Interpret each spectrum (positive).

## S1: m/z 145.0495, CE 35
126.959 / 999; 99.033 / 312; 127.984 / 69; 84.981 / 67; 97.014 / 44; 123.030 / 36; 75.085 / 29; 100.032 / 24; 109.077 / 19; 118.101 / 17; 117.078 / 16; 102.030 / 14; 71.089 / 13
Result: Tentative composition C6H9O4+. This scan alone may not settle the call. Much of the strong signal is not assigned to this ion. Observed at 7.9 min.

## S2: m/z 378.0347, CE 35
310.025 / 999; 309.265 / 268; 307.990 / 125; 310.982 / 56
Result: Reads as inorganic or metal-containing ion. This scan alone may not settle the call. Observed at 8.0 min.

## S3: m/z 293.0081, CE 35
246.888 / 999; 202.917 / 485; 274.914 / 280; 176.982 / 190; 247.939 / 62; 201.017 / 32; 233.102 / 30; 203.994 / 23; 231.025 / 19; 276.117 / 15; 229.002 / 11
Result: Reads as inorganic or metal-containing ion. Observed at 8.1 min.

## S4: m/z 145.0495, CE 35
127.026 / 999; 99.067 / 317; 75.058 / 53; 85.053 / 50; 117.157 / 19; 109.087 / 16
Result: Tentative composition C6H9O4+. This scan alone may not settle the call. Much of the strong signal is not assigned to this ion. Observed at 8.0 min.

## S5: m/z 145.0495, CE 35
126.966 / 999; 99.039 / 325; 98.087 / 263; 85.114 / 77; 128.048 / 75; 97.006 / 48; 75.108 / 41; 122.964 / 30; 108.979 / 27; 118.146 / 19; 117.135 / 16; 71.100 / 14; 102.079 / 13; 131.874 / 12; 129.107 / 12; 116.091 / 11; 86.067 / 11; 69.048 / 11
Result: Tentative composition C6H9O4+. Much of the strong signal is not assigned to this ion. Observed at 8.0 min.

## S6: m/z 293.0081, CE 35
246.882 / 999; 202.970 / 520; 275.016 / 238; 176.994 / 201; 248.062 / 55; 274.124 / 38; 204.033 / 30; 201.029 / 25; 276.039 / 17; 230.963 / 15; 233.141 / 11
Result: Reads as inorganic or metal-containing ion. This scan alone may not settle the call. Observed at 7.9 min.

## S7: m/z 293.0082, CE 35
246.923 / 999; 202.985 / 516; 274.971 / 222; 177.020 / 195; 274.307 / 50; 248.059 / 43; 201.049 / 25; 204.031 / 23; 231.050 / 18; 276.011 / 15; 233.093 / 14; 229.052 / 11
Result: Reads as inorganic or metal-containing ion. Observed at 8.0 min.

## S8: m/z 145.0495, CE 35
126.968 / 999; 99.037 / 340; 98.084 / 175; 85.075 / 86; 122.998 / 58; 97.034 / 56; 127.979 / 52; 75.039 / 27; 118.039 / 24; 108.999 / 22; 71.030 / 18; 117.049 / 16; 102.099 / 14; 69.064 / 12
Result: Tentative composition C6H9O4+. Much of the strong signal is not assigned to this ion. Observed at 7.9 min.

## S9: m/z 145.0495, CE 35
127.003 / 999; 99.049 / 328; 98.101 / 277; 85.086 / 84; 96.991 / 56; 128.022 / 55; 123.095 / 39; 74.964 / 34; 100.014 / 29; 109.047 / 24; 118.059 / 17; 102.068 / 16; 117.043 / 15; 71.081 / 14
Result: Tentative composition C6H9O4+. This scan alone may not settle the call. Much of the strong signal is not assigned to this ion. Observed at 8.0 min.

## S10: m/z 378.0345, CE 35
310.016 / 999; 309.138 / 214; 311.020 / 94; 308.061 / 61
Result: Reads as inorganic or metal-containing ion. This scan alone may not settle the call. Observed at 8.1 min.

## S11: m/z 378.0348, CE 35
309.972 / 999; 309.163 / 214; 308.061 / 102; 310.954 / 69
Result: Reads as inorganic or metal-containing ion. Observed at 8.0 min.

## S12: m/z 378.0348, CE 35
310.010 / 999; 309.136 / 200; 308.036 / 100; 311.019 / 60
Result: Reads as inorganic or metal-containing ion. This scan alone may not settle the call. Observed at 7.9 min.

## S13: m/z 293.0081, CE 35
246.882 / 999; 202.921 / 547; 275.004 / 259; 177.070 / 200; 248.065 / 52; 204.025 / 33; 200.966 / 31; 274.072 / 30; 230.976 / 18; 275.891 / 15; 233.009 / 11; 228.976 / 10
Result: Reads as inorganic or metal-containing ion. This scan alone may not settle the call. Observed at 7.9 min.

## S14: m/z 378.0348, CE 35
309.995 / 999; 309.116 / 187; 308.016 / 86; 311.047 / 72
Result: Reads as inorganic or metal-containing ion. This scan alone may not settle the call. Observed at 8.0 min.

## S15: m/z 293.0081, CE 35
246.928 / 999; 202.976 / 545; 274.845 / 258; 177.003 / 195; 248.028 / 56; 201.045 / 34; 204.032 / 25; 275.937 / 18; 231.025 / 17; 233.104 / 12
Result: Reads as inorganic or metal-containing ion. This scan alone may not settle the call. Observed at 8.0 min.

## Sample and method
Listed for the study as a whole: Jatropha curcas, blank sample
MS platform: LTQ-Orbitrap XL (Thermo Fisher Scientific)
Run details: organism: Jatropha curcas; tissue: fruit; dev stage: stage 2; isolate: KDRI2022_SE15_JC0002
Study: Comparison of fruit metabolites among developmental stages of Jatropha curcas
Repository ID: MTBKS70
